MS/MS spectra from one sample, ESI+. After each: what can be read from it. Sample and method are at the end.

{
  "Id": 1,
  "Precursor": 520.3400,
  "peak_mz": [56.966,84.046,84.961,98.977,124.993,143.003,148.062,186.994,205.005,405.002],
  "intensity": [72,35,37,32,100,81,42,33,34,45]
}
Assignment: Reads as siloxane background ion. A better scan would help confirm this. RT = 2.9 min

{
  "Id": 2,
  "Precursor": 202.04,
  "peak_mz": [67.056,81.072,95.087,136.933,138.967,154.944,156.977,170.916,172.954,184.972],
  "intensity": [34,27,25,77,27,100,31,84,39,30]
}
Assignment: Reads as inorganic or metal-containing ion. A better scan would help confirm this. RT = 3.1 min

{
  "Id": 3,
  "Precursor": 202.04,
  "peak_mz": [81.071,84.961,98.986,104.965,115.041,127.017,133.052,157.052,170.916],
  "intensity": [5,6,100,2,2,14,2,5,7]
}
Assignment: Reads as inorganic or metal-containing ion. A better scan would help confirm this. RT = 5.3 min

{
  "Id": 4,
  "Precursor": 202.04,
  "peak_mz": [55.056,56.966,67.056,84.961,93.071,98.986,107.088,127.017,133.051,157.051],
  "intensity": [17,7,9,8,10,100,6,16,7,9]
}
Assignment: Reads as inorganic or metal-containing ion. A better scan would help confirm this. RT = 6.7 min

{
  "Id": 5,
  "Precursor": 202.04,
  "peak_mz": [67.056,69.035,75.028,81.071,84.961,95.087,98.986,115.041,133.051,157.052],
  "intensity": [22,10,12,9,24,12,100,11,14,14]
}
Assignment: Reads as inorganic or metal-containing ion. A better scan would help confirm this. RT = 7.7 min

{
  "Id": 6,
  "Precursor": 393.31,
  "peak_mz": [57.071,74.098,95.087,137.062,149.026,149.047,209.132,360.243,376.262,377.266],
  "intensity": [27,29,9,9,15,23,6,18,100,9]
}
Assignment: Reads as siloxane background ion. A better scan would help confirm this. RT = 14.2 min

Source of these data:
Listed for the study as a whole: Bacteria, Fungi
MS platform: Q Exactive Plus
Material: building material coupon swab
Setting: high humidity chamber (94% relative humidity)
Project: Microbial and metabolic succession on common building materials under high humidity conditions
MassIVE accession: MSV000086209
